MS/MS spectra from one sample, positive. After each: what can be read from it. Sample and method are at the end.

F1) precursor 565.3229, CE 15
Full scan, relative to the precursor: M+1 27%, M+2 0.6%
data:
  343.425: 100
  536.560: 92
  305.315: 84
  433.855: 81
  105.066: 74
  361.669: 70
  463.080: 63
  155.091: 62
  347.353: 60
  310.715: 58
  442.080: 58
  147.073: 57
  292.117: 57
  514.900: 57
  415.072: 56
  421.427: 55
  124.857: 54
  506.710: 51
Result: Reads as multiply charged ion. This ion alone may not settle the call. (p = 0.90). Retention 1167 s.

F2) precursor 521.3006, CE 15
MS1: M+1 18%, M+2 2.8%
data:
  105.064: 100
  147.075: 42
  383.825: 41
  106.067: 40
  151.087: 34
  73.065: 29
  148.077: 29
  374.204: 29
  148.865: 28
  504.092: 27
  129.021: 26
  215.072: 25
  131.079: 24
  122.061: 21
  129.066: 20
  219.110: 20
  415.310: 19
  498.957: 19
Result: Reads as multiply charged ion. This ion alone may not settle the call. (p = 0.90). Retention 1170 s.

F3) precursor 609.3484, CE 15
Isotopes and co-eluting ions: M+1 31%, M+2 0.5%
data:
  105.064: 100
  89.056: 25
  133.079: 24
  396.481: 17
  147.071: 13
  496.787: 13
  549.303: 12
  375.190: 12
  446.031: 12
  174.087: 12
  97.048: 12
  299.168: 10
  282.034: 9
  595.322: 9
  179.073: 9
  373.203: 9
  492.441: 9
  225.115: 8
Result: Reads as multiply charged ion. This ion alone may not settle the call. (p = 0.90). Retention 1176 s.

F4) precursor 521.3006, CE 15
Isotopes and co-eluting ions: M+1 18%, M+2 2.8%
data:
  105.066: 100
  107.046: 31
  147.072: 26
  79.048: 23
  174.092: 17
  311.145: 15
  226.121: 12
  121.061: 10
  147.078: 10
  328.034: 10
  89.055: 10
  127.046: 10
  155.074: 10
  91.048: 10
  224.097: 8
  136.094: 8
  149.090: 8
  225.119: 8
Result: Reads as multiply charged ion. This ion alone may not settle the call. (p = 0.90). Retention 1171 s.

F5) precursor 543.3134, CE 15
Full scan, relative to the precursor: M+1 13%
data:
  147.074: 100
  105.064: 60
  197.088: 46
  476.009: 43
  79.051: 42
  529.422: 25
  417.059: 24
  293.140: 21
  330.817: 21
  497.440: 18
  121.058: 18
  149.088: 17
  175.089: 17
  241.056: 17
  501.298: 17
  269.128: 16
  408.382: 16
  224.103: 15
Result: Reads as multiply charged ion. This ion alone may not settle the call. (p = 0.90). Retention 1168 s.

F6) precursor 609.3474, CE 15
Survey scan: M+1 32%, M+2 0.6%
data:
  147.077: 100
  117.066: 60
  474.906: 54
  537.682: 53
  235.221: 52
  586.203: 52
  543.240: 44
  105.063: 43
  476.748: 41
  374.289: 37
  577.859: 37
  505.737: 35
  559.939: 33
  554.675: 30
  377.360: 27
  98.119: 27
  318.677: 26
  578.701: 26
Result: Reads as multiply charged ion. This ion alone may not settle the call. (p = 0.90). Retention 1165 s.

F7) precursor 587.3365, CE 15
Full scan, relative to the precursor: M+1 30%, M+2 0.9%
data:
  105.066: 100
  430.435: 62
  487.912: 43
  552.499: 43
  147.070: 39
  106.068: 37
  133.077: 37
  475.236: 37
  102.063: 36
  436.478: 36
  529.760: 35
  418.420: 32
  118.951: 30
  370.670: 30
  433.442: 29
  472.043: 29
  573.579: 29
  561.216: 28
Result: Reads as multiply charged ion. This ion alone may not settle the call. (p = 0.90). Retention 1165 s.

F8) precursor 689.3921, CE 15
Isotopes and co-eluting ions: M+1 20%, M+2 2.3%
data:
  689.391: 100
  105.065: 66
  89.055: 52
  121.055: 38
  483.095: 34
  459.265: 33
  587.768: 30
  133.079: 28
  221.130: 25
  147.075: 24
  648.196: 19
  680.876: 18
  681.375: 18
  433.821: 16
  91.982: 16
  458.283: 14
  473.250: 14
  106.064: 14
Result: Reads as multiply charged ion. This ion alone may not settle the call. (p = 0.90). Retention 1037 s.

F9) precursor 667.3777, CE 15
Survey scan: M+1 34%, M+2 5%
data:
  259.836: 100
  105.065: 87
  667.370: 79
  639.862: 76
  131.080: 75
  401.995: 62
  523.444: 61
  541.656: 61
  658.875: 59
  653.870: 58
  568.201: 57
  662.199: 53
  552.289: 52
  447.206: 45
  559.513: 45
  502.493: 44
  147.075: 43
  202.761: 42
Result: Reads as multiply charged ion. This ion alone may not settle the call. (p = 0.90). Retention 1035 s.

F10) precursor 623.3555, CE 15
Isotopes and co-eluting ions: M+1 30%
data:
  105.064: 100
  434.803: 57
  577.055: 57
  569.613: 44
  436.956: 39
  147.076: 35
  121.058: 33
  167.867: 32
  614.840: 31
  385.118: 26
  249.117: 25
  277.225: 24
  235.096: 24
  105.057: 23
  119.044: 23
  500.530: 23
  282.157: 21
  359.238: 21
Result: Unassigned. Retention 1036 s.

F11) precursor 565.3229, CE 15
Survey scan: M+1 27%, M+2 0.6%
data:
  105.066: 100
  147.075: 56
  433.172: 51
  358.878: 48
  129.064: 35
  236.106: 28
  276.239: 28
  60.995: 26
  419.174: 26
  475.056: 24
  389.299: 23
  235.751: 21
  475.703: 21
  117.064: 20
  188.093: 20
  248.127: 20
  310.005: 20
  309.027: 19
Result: Reads as multiply charged ion. This ion alone may not settle the call. (p = 0.90). Retention 1167 s.

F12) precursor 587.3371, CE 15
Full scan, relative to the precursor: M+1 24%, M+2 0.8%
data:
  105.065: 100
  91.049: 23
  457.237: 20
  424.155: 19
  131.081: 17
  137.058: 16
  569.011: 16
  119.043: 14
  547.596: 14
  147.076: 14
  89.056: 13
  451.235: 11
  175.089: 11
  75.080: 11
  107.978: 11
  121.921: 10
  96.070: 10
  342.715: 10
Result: Reads as multiply charged ion. This ion alone may not settle the call. (p = 0.90). Retention 1177 s.

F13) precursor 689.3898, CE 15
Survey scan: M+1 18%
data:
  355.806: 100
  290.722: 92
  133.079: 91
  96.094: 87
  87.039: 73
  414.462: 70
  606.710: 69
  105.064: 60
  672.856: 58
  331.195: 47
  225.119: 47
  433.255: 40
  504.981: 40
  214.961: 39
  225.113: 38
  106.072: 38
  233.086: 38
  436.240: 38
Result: Reads as multiply charged ion. This ion alone may not settle the call. (p = 0.90). Retention 1027 s.

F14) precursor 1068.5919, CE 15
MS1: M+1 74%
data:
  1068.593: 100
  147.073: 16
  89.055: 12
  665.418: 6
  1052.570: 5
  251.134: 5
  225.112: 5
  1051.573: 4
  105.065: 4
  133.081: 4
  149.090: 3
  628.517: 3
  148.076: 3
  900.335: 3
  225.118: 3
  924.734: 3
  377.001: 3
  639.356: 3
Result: Not annotated. Retention 1169 s.

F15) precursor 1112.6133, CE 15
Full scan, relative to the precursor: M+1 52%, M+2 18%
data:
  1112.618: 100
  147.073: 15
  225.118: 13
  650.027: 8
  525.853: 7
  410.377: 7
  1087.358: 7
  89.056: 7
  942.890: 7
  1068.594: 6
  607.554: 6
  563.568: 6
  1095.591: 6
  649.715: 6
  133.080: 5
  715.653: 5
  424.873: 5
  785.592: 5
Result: Precursor loses NH3 to 1095.591. Retention 1167 s.

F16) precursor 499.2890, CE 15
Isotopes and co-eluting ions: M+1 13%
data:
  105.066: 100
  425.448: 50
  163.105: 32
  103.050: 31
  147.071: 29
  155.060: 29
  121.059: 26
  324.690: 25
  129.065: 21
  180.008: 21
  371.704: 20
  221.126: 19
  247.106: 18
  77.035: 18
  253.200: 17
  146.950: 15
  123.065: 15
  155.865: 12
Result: Reads as multiply charged ion. This ion alone may not settle the call. (p = 0.90). Retention 1172 s.

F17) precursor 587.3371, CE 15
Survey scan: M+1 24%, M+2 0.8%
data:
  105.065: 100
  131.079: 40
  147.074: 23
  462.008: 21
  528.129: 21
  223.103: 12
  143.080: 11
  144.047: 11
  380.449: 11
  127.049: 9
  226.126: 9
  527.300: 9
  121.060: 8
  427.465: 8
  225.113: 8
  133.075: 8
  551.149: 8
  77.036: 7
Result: Reads as multiply charged ion. This ion alone may not settle the call. (p = 0.90). Retention 1177 s.

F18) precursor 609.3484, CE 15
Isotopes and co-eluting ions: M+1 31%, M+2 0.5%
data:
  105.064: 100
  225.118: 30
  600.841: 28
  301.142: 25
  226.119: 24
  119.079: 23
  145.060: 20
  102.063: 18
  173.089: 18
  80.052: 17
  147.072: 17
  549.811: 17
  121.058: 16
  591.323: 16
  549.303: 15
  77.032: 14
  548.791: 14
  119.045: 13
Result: Reads as multiply charged ion. This ion alone may not settle the call. (p = 0.90). Retention 1176 s.

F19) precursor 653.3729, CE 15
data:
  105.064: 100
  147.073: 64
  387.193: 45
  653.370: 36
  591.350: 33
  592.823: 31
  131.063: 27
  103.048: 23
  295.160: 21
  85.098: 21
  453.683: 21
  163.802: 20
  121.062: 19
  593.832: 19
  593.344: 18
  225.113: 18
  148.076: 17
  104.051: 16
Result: Reads as multiply charged ion. This ion alone may not settle the call. (p = 0.90) The spectrum may be mixed. Retention 1170 s.

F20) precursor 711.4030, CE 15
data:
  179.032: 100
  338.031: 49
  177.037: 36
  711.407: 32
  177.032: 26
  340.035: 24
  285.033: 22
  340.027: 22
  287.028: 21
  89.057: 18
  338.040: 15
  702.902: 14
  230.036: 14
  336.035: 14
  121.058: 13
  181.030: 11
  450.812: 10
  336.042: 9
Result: Reads as multiply charged ion. This ion alone may not settle the call. (p = 0.90) The spectrum may be mixed. Retention 1034 s.

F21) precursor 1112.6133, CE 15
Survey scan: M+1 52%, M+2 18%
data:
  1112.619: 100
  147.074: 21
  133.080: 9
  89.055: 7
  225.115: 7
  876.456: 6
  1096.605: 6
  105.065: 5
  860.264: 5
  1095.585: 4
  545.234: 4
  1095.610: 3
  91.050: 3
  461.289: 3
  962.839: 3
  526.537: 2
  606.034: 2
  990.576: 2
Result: Precursor loses NH3 to 1095.585. Retention 1168 s.

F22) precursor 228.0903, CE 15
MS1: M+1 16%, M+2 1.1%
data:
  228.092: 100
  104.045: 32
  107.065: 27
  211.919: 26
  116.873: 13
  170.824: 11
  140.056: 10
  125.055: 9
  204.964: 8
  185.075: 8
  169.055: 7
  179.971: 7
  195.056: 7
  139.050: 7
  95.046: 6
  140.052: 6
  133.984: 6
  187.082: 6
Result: Unknown. Retention 808 s.

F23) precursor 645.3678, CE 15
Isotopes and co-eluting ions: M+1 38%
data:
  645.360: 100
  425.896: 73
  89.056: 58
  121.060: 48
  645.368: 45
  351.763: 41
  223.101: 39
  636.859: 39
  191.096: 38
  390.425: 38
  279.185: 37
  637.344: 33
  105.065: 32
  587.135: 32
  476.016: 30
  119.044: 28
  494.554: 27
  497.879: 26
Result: Reads as multiply charged ion. This ion alone may not settle the call. (p = 0.90). Retention 1037 s.

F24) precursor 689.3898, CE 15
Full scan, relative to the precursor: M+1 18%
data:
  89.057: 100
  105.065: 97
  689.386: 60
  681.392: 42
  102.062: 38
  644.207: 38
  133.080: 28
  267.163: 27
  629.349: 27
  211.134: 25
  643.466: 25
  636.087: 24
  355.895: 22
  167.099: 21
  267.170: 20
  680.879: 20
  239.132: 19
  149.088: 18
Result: Reads as multiply charged ion. This ion alone may not settle the call. (p = 0.90). Retention 1027 s.

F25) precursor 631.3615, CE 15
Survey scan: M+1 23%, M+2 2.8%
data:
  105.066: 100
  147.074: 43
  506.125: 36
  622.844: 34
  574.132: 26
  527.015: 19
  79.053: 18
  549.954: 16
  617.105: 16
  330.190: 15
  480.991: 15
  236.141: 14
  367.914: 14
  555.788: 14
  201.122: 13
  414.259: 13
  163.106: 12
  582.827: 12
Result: Unknown. Retention 1174 s.

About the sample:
Mass spectrometer: Waters SYNAPT G2-S
